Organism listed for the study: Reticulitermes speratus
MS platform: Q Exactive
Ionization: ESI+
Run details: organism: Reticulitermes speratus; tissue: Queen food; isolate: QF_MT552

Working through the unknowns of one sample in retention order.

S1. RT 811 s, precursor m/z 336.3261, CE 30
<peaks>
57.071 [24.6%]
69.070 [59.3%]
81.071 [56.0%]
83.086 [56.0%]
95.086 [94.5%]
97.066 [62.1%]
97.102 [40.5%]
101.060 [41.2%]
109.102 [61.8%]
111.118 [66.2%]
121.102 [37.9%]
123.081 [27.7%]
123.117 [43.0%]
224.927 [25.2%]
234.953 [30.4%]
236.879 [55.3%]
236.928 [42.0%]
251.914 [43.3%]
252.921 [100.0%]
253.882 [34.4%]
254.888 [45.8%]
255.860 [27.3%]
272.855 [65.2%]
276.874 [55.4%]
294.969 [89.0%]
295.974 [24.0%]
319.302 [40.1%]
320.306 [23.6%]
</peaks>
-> Ion formula probably C22H42NO+. A better scan would help confirm this. Some main peaks are unassigned, so the spectrum may be mixed. The spectrum may be mixed.

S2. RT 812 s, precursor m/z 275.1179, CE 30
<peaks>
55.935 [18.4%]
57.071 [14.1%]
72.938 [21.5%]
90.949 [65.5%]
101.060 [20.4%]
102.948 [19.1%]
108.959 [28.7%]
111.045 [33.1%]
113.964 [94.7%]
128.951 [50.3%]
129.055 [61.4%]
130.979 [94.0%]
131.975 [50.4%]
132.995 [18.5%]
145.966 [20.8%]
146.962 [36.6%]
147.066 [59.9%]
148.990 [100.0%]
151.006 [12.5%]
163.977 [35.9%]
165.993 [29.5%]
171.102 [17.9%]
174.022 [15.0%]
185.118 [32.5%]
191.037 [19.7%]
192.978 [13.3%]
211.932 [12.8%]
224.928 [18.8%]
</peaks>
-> Reads as iron adduct ion (FeC11H25NO3+).

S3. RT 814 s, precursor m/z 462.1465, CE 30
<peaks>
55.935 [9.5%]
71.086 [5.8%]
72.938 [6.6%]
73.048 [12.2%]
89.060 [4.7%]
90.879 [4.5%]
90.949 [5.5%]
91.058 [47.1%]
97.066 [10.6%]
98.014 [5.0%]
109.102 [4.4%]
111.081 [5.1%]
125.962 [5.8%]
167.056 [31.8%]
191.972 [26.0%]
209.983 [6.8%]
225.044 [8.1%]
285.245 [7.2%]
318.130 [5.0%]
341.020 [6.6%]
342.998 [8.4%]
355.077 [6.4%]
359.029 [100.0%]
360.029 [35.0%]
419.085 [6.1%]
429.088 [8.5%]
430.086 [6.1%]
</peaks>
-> Reads as siloxane background ion.

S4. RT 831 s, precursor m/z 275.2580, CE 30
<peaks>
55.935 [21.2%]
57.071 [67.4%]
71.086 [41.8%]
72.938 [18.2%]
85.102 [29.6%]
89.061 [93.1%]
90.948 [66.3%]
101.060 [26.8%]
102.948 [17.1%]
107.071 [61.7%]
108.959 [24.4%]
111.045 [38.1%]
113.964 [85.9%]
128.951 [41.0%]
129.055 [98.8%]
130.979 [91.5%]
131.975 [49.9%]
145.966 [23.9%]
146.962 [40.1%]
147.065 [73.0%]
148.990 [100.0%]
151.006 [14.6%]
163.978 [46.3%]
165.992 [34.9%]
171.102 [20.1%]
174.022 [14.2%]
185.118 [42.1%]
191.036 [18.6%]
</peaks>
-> Ion formula probably C16H35O3+. Some main peaks are unassigned, so the spectrum may be mixed.

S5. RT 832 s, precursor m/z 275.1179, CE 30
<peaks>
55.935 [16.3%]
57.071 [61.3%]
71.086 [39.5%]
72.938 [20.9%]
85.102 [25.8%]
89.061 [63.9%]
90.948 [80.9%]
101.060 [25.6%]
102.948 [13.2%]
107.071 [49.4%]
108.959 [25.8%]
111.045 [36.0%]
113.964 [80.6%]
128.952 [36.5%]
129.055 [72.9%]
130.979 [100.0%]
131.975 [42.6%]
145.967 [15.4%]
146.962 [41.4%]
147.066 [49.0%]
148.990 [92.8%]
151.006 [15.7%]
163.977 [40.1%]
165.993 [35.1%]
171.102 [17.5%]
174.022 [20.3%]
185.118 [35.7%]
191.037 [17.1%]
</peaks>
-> Reads as iron adduct ion (FeC11H25NO3+). The spectrum may be mixed.

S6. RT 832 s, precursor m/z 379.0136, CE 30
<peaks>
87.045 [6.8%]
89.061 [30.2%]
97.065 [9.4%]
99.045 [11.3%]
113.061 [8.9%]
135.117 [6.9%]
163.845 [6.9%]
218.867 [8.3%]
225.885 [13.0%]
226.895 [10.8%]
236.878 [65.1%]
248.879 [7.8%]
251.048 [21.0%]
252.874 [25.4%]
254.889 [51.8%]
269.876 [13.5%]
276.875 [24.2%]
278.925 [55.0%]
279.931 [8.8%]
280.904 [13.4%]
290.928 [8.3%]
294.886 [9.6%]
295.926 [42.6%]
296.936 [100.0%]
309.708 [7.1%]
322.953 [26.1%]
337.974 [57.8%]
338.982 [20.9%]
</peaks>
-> Reads as inorganic or metal-containing ion.

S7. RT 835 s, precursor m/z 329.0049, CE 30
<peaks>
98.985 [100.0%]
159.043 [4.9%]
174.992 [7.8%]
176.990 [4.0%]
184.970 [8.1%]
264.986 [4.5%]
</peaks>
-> Reads as inorganic or metal-containing ion. A better scan would help confirm this.

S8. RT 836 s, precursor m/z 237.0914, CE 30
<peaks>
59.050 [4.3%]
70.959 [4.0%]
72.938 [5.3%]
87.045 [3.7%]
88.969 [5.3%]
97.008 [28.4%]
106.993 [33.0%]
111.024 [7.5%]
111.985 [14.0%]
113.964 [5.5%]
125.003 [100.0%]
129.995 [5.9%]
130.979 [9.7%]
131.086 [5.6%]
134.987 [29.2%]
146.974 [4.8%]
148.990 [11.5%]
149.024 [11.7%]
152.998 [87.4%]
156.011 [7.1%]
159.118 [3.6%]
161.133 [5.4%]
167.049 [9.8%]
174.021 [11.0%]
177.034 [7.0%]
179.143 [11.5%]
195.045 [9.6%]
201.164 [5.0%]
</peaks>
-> Unknown.

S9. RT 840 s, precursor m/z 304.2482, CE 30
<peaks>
69.071 [26.5%] = C5H9+
111.117 [100.0%] = C8H15+ (loss of C8H19NO4)
112.121 [9.2%]
199.170 [7.4%] = C12H23O2+ (loss of C4H11NO2)
</peaks>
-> [M+NH4]+ of C16H30O4, probably 2,2,4-Trimethyl-1,3-pentadienol diisobutyrate, CC(C)C(=O)OCC(C)(C)C(OC(=O)C(C)C)C(C)C. Class: Carboxylic acids and derivatives.
Possible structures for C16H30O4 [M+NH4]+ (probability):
  0.87 2,2,4-Trimethyl-1,3-pentadienol diisobutyrate, CC(C)C(=O)OCC(C)(C)C(OC(=O)C(C)C)C(C)C
  0.04 (3-butanoyloxy-2,2,4-trimethylpentyl) butanoate, CCCC(=O)OCC(C)(C)C(OC(=O)CCC)C(C)C
  0.09 something else

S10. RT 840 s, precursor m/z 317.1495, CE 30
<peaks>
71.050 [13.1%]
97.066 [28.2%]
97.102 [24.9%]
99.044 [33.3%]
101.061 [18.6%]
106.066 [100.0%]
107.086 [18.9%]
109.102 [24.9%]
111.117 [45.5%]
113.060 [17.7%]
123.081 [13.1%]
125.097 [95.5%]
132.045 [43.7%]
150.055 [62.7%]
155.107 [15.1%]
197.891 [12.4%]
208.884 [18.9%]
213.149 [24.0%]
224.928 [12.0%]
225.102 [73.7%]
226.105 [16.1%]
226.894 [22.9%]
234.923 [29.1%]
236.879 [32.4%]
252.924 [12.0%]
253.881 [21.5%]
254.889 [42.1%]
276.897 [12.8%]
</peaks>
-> Unknown.

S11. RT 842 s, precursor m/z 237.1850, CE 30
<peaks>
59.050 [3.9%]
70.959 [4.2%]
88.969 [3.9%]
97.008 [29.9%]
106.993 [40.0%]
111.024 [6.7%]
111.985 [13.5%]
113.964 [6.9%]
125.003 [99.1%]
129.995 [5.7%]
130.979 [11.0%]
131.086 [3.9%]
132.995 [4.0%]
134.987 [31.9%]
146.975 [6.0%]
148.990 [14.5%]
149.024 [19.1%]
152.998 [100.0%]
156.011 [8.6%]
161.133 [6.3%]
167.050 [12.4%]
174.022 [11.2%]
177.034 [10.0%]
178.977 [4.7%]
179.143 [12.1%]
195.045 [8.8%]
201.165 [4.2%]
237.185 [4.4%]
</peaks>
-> Ion formula probably C15H25O2+. This spectrum alone may not be enough to confirm it. Some main peaks are unassigned, so the spectrum may be mixed. The spectrum may be mixed.

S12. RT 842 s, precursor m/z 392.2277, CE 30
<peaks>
57.071 [9.8%] = C4H9+
71.086 [14.1%] = C5H11+
149.024 [100.0%] = C8H5O3+
150.027 [18.6%]
167.034 [10.4%] = C8H7O4+
209.081 [3.5%]
</peaks>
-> Ion formula probably C18H34NO8+. This spectrum alone may not be enough to confirm it. The spectrum may be mixed.

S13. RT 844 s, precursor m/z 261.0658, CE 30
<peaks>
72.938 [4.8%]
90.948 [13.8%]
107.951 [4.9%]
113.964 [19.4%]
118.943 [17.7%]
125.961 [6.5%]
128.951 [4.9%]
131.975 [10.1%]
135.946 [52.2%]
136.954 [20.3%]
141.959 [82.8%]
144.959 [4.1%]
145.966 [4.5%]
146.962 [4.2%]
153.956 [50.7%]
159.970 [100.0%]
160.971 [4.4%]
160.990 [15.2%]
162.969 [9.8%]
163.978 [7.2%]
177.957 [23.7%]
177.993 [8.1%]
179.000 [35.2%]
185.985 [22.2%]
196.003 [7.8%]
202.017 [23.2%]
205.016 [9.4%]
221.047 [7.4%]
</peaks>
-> Reads as iron adduct ion (FeC9H19NO4+).

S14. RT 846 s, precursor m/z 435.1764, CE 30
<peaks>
57.034 [39.3%] = C3H5O+
60.055 [7.7%]
75.045 [59.1%] = C3H7O2+
83.086 [8.5%] = C6H11+
93.055 [100.0%] = C3H9O3+
95.086 [11.4%] = C7H11+
97.065 [14.8%] = C6H9O+
99.044 [25.2%] = C5H7O2+
101.061 [9.4%] = C5H9O2+
106.066 [27.1%] = C7H8N+
115.076 [9.9%] = C6H11O2+
132.045 [62.5%] = C8H6NO+
150.055 [16.3%] = C8H8NO2+
156.961 [9.6%]
225.103 [10.5%] = C14H13N2O+
279.006 [10.5%]
325.114 [9.9%]
402.238 [9.1%]
417.169 [10.2%]
</peaks>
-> Ion formula probably C21H27N2O8+.
Possible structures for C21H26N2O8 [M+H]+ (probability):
  0.18 O=C(Nc1ccc(Cc2ccc(NC(=O)OCC(O)CO)cc2)cc1)OCC(O)CO (in silico)
  0.82 something else

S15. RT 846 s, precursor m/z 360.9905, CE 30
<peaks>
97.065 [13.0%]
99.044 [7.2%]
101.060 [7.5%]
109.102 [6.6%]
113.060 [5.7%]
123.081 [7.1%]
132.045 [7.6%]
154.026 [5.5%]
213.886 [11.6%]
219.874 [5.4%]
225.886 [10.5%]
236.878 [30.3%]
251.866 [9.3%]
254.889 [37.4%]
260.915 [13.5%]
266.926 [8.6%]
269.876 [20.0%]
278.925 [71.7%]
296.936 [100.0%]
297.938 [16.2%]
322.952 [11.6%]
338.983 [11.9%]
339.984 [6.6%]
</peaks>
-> Reads as inorganic or metal-containing ion.

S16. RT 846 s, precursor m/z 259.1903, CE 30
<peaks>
57.071 [22.7%] = C4H9+
69.071 [7.4%] = C5H9+ (loss of C9H18O4)
88.953 [6.0%]
101.060 [54.6%] = C5H9O2+ (loss of C9H18O2)
109.102 [9.4%] = C8H13+ (loss of C6H14O4)
111.045 [57.9%] = C6H7O2+ (loss of C8H20O2)
111.969 [7.0%]
113.060 [15.1%] = C6H9O2+ (loss of C8H18O2)
129.055 [100.0%] = C6H9O3+ (loss of C8H18O)
130.058 [6.1%]
133.950 [12.4%]
139.964 [16.8%]
147.065 [87.3%] = C6H11O4+ (loss of C8H16)
148.068 [10.4%]
148.977 [11.7%]
151.961 [11.4%]
157.974 [30.7%]
158.995 [6.2%]
174.985 [89.2%]
175.962 [8.4%]
176.960 [36.8%]
177.006 [8.0%]
183.989 [6.0%]
185.118 [18.5%] = C10H17O3+ (loss of C4H10O)
202.976 [6.3%]
213.970 [6.0%]
217.032 [11.1%]
225.776 [7.3%]
</peaks>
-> Ion C14H27O4+, likely [M+H]+ of C14H26O4; structure open.
Possible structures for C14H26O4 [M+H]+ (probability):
  0.30 dibutyladipate, CCCCOC(=O)CCCCC(=O)OCCCC
  0.19 Diisobutyl adipate, CC(C)COC(=O)CCCCC(=O)OCC(C)C
  0.51 something else

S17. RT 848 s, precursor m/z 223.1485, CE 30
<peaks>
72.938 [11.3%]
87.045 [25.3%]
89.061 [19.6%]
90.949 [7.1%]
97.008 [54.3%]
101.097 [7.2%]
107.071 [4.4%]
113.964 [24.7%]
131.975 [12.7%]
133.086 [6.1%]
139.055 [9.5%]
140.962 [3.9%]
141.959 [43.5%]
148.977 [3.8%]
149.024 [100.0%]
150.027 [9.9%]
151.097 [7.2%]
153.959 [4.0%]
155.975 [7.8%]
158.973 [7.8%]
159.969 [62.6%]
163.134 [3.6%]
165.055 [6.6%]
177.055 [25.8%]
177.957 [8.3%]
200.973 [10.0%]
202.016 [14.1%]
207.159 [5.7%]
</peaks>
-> Unknown. The spectrum may be mixed.

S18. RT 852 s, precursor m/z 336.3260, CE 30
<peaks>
55.055 [17.9%] = C4H7+
57.071 [33.1%] = C4H9+
67.055 [42.6%] = C5H7+
69.071 [71.1%] = C5H9+
71.086 [21.0%] = C5H11+
81.071 [96.1%] = C6H9+
83.086 [70.2%] = C6H11+
85.102 [14.5%] = C6H13+
93.071 [18.6%] = C7H9+
95.086 [100.0%] = C7H11+
97.102 [56.1%] = C7H13+
100.076 [25.9%] = C5H10NO+
107.086 [19.4%] = C8H11+
109.102 [78.9%] = C8H13+
111.118 [27.8%] = C8H15+
114.092 [25.5%] = C6H12NO+
121.102 [34.3%] = C9H13+
123.117 [38.7%] = C9H15+
128.108 [14.1%] = C7H14NO+
133.102 [26.2%] = C10H13+
135.117 [29.9%] = C10H15+
137.133 [18.1%] = C10H17+ (loss of C12H25NO)
147.117 [23.7%] = C11H15+ (loss of C11H27NO)
149.133 [15.0%] = C11H17+ (loss of C11H25NO)
161.133 [22.2%] = C12H17+ (loss of C10H25NO)
175.149 [17.8%] = C13H19+ (loss of C9H23NO)
301.289 [35.8%] = C22H37+ (loss of H2O + NH3)
319.300 [54.7%] = C22H39O+ (loss of NH3)
</peaks>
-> Tentatively the lipid FA 22:2 amide (C22H41NO, [M+H]+).

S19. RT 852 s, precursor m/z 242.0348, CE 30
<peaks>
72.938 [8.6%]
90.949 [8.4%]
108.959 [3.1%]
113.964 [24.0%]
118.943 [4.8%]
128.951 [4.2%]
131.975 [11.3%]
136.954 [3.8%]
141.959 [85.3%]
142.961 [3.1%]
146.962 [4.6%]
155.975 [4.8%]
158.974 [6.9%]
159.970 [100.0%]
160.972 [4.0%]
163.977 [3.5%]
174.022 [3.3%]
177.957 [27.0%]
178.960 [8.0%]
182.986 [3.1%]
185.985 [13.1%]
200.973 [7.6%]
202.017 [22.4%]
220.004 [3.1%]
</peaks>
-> Reads as inorganic or metal-containing ion.
